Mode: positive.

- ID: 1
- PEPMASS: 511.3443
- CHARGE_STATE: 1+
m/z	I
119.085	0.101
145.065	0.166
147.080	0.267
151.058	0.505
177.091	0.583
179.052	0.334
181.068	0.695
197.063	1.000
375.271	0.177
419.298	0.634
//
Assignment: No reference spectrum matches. Ranked ion formulas (unconfirmed): C29H51O5S+ (score 0.47, explains 97%). Small ions: 119.085 C9H11+. Retention time: 425 s.

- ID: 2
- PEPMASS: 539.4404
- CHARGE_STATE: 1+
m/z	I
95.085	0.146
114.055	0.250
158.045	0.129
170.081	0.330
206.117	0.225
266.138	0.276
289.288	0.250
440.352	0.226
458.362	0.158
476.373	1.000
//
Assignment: Ion C31H59N2O5+, likely [M+NH4]+ of C31H55NO5; structure open. Confidence 0.79. Retention time: 450 s.
Assigned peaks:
- 95.085: C7H11+
- 114.055: C5H8NO2+
- 158.045: C6H8NO4+
- 170.081: C8H12NO3+
- 206.117: C12H16NO2+
- 266.138: C14H20NO4+
- 289.288: C21H37+
- 440.352: C29H46NO2+
- 458.362: C29H48NO3+
- 476.373: C29H50NO4+

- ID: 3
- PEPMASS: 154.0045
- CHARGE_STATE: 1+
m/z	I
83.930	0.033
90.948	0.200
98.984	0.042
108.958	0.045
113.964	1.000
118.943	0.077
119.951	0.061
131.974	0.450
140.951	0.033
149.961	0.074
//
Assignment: Likely inorganic or metal-containing ion. Confidence 0.80. Retention time: 587 s.

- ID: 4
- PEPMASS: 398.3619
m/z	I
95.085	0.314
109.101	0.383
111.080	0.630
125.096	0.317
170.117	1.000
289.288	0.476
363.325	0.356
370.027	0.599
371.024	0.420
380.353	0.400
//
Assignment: Ion C24H48NO3+, likely [M+H]+ of C24H47NO3; structure open. Confidence 0.78. Retention time: 408 s.
Assigned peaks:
- 95.085: C7H11+
- 109.101: C8H13+
- 111.080: C7H11O+
- 125.096: C8H13O+
- 170.117: C9H16NO2+
- 289.288: C21H37+
- 363.325: C24H43O2+
- 380.353: C24H46NO2+

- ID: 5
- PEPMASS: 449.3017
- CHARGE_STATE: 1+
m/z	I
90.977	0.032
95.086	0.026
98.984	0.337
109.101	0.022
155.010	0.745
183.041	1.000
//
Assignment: Best ion formula, uncertain: C23H46O6P+. This ion alone may not settle the call. Confidence 0.74. Retention time: 402 s.
Assigned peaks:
- 98.984: H4O4P+
- 155.010: C3H8O5P+
- 183.041: C5H12O5P+

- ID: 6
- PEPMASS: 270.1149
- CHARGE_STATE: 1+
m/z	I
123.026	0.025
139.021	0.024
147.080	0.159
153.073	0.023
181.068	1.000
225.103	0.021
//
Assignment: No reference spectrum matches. Ranked ion formulas (unconfirmed): C13H20NO3S+ (score 0.86, explains 77%). If right, neutral C13H19NO3S, [M+H]+. Under C13H20NO3S+: peaks explained: 181.068 C10H13OS+, 147.080 C10H11O+. Retention time: 171 s.

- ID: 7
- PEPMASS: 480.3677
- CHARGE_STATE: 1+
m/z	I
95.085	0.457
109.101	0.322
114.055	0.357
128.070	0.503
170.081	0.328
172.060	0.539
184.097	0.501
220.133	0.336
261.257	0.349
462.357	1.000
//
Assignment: Ion C28H50NO5+, likely [M+H]+ of C28H49NO5; structure open. Confidence 0.86. Retention time: 434 s.
Assigned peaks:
- 95.085: C7H11+
- 109.101: C8H13+
- 114.055: C5H8NO2+
- 128.070: C6H10NO2+
- 170.081: C8H12NO3+
- 172.060: C7H10NO4+
- 184.097: C9H14NO3+
- 220.133: C13H18NO2+
- 261.257: C19H33+
- 462.357: C28H48NO4+

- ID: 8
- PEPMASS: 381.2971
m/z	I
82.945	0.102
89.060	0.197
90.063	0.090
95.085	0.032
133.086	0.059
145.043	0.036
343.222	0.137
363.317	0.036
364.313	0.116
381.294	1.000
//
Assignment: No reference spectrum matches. No formula scored well. Small ions: 133.086 C6H13O3+, 95.085 C7H11+, 89.060 C4H9O2+. Commonly read as 133.086 (polyethylene glycol unit), 89.060 (polyethylene glycol unit), though other structures fit. Retention time: 350 s.

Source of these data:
Source: Homo sapiens
Instrument: Q Exactive
Preparation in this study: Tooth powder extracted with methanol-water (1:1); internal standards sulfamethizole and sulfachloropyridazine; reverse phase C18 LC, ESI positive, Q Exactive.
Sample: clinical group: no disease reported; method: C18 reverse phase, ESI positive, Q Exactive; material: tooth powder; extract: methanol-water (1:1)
Title: phase2 1000 teeth
